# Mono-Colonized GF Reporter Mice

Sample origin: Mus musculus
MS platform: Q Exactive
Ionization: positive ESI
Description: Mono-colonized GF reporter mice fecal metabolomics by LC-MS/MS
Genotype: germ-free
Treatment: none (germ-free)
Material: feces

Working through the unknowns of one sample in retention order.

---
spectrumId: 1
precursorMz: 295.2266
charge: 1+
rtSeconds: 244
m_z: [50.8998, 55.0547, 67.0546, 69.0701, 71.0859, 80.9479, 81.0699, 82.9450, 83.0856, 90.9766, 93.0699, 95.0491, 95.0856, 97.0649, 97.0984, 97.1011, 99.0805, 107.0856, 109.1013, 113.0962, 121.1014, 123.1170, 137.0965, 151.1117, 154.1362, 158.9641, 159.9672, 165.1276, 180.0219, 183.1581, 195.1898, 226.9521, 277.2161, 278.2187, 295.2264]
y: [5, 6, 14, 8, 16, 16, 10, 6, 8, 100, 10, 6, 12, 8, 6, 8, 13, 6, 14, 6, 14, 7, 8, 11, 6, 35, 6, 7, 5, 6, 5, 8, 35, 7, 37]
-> Ion C18H31O3+, likely [M+H]+ of C18H30O3; structure open.

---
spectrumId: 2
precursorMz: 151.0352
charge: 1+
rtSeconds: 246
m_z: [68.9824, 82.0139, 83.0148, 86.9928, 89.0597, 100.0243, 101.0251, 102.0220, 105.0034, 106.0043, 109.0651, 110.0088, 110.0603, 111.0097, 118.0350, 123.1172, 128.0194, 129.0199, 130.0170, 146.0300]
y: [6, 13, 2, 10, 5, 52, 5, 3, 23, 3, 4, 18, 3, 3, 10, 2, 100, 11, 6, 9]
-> Probably not a sample metabolite as such: magnesium adduct ion, MgC5H7N2O2+. Confidence 0.79.

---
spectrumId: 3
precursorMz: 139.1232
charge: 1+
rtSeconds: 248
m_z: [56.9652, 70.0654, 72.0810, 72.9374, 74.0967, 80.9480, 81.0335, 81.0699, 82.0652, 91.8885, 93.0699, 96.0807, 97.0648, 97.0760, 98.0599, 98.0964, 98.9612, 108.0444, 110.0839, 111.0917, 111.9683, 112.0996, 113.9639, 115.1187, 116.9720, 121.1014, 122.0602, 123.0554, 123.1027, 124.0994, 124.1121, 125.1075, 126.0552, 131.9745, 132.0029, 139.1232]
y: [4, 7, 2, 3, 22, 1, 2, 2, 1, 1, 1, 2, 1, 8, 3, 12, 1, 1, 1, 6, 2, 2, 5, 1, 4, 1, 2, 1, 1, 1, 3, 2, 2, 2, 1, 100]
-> Tentative composition C8H15N2+. This spectrum alone may not be enough to confirm it. Confidence 0.73.
Peak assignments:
  m/z 70.0654 C4H8N+ (C4H7N lost)
  m/z 72.0810 C4H10N+ (C4H5N lost)
  m/z 74.0967 C4H12N+ (C4H3N lost)
  m/z 81.0699 C6H9+ (C2H6N2 lost)
  m/z 82.0652 C5H8N+ (C3H7N lost)
  m/z 93.0699 C7H9+ (CH6N2 lost)
  m/z 96.0807 C6H10N+ (C2H5N lost)
  m/z 97.0760 C5H9N2+ (C3H6 lost)
  m/z 98.0964 C6H12N+ (C2H3N lost)
  m/z 111.0917 C6H11N2+ (C2H4 lost)
  m/z 125.1075 C7H13N2+ (CH2 lost)
  m/z 139.1232 precursor

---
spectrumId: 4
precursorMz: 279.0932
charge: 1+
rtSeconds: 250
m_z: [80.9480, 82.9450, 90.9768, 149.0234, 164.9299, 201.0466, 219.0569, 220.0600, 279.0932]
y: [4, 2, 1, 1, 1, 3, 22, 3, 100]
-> Tentative composition C18H16OP+.

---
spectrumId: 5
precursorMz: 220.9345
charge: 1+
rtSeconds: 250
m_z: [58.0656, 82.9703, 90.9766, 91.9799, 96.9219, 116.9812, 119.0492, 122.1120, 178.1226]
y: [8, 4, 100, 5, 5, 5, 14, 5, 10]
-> Reads as inorganic or metal-containing ion. A better scan would help confirm this. Confidence 0.78.

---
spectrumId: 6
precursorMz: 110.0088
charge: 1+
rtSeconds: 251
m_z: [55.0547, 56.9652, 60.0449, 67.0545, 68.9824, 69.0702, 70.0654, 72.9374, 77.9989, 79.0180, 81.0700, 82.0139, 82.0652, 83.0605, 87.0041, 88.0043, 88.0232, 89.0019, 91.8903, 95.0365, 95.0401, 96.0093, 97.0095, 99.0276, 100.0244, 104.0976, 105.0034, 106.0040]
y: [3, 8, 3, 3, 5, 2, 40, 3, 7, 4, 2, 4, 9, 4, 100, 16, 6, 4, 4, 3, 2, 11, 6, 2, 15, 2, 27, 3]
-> Probably not a sample metabolite as such: magnesium adduct ion, MgC3H4NO2+. Confidence 0.94.

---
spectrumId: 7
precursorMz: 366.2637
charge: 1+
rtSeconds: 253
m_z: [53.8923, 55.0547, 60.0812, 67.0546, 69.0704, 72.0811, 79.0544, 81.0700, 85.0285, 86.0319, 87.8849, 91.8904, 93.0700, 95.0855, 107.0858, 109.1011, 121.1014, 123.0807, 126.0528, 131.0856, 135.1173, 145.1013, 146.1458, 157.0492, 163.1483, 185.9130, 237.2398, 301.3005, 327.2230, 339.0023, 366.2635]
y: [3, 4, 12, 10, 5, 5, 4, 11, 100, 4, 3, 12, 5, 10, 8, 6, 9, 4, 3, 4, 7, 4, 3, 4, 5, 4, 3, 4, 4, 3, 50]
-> Tentatively the lipid CAR 14:3 (C21H35NO4, [M+H]+). Confidence 0.66.
Peak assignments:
  m/z 55.0547 C4H7+
  m/z 60.0812 C3H10N+
  m/z 67.0546 C5H7+
  m/z 69.0704 C5H9+
  m/z 72.0811 C4H10N+
  m/z 79.0544 C6H7+
  m/z 81.0700 C6H9+
  m/z 85.0285 C4H5O2+
  m/z 93.0700 C7H9+
  m/z 95.0855 C7H11+
  m/z 107.0858 C8H11+
  m/z 109.1011 C8H13+
  m/z 121.1014 C9H13+
  m/z 135.1173 C10H15+
  m/z 157.0492 C7H9O4+
  m/z 163.1483 C12H19+
  m/z 366.2635 precursor

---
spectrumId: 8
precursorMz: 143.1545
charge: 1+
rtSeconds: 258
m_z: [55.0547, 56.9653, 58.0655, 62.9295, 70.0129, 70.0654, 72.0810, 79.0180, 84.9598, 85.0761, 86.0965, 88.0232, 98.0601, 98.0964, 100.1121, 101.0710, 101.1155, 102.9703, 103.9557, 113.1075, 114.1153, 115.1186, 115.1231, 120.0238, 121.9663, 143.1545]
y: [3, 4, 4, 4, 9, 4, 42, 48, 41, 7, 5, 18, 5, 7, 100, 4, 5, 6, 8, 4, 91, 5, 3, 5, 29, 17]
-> Ion C8H19N2+, likely [M+H]+ of C8H18N2; structure open. Confidence 0.81.
Peak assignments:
  m/z 58.0655 C3H8N+ (C5H11N lost)
  m/z 72.0810 C4H10N+ (C4H9N lost)
  m/z 85.0761 C4H9N2+ (C4H10 lost)
  m/z 86.0965 C5H12N+ (C3H7N lost)
  m/z 98.0964 C6H12N+ (C2H7N lost)
  m/z 100.1121 C6H14N+ (C2H5N lost)
  m/z 113.1075 C6H13N2+ (C2H6 lost)
  m/z 143.1545 precursor

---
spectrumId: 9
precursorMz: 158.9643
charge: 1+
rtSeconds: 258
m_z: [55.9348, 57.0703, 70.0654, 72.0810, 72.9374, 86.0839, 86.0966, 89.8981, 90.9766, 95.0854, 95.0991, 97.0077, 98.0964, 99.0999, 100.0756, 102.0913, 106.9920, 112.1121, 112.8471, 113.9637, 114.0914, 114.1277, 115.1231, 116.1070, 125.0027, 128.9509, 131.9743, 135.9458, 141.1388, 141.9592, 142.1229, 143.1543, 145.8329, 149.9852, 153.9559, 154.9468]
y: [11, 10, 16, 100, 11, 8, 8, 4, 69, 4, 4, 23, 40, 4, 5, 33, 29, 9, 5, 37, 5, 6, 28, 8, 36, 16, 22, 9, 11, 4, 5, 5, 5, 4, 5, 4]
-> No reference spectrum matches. Formula: undetermined.

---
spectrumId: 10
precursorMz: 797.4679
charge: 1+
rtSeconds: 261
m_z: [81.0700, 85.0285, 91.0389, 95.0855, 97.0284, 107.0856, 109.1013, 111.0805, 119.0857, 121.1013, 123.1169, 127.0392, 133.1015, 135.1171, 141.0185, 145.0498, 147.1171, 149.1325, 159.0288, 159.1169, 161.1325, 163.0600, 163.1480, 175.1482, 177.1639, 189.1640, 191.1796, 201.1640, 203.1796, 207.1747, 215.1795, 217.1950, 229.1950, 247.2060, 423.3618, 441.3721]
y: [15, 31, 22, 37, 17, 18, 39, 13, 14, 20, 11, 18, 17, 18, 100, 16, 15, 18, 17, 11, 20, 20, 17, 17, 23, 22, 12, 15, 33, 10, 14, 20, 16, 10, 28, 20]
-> [M+H]+ of C42H68O14; a weak lead is Soyasaponin III, CC1(C)CC(O)C2(C)CCC3(C)C(=CCC4C5(C)CCC(OC6OC(C(=O)O)C(O)C(O)C6OC6OC(CO)C(O)C(O)C6O)C(C)(CO)C5CCC43C)C2C1 or something close to it. Confidence 0.52.
Peak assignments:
  m/z 81.0700 C6H9+
  m/z 85.0285 C4H5O2+
  m/z 91.0389 C3H7O3+
  m/z 95.0855 C7H11+
  m/z 97.0284 C5H5O2+
  m/z 107.0856 C8H11+
  m/z 109.1013 C8H13+
  m/z 111.0805 C7H11O+
  m/z 119.0857 C9H11+
  m/z 121.1013 C9H13+
  m/z 123.1169 C9H15+
  m/z 127.0392 C6H7O3+
  m/z 133.1015 C10H13+
  m/z 135.1171 C10H15+
  m/z 141.0185 C6H5O4+
  m/z 145.0498 C6H9O4+
  m/z 147.1171 C11H15+
  m/z 149.1325 C11H17+
  m/z 159.0288 C6H7O5+
  m/z 159.1169 C12H15+
  m/z 161.1325 C12H17+
  m/z 163.0600 C6H11O5+
  m/z 163.1480 C12H19+
  m/z 175.1482 C13H19+
  m/z 177.1639 C13H21+
  m/z 189.1640 C14H21+
  m/z 191.1796 C14H23+
  m/z 201.1640 C15H21+
  m/z 203.1796 C15H23+
  m/z 207.1747 C14H23O+
  m/z 215.1795 C16H23+
  m/z 217.1950 C16H25+
  m/z 229.1950 C17H25+
  m/z 247.2060 C17H27O+
  m/z 423.3618 C30H47O+
  m/z 441.3721 C30H49O2+
Ranked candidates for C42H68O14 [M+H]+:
  Soyasaponin III, CC1(C)CC(O)C2(C)CCC3(C)C(=CCC4C5(C)CCC(OC6OC(C(=O)O)C(O)C(O)C6OC6OC(CO)C(O)C(O)C6O)C(C)(CO)C5CCC43C)C2C1 (0.29)
  none of these (0.71)

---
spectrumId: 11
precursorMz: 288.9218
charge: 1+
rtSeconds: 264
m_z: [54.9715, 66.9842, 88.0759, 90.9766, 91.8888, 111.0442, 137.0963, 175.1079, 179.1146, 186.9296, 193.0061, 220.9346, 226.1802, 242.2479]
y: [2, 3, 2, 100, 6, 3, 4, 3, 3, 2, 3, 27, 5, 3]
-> Reads as inorganic or metal-containing ion. Confidence 0.80.

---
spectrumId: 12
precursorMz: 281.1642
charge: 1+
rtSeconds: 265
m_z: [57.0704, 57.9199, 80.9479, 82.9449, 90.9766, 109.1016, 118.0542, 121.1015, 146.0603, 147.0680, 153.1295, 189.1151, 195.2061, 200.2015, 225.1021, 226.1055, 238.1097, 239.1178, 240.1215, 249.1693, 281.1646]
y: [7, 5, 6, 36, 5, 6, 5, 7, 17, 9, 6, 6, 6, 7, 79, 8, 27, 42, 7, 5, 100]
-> Tentative composition C18H21N2O+. Confidence 0.73.
Peak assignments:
  m/z 57.0704 C4H9+
  m/z 109.1016 C8H13+
  m/z 121.1015 C9H13+
  m/z 146.0603 C9H8NO+
  m/z 147.0680 C9H9NO+•
  m/z 225.1021 C14H13N2O+ (C4H8 lost)
  m/z 238.1097 C15H14N2O+•
  m/z 239.1178 C15H15N2O+ (C3H6 lost)
  m/z 281.1646 precursor

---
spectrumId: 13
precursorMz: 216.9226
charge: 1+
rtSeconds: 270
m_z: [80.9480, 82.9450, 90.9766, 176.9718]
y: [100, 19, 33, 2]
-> Probably not a sample metabolite as such: salt cluster ion, C2O2ClF3Na3+. Confidence 0.97.

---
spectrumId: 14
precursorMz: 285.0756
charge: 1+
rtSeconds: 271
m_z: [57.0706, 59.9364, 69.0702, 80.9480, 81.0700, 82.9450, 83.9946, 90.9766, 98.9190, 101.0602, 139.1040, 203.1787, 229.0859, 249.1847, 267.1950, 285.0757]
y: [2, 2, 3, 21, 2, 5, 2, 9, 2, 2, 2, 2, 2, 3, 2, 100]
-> Tentative composition C16H13O5+. A better scan would help confirm this.

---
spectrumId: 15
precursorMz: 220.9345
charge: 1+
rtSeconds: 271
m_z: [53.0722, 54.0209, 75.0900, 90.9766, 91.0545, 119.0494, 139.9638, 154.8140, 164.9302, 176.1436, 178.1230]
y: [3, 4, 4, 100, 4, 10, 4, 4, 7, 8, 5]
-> Reads as inorganic or metal-containing ion. Confidence 0.80.
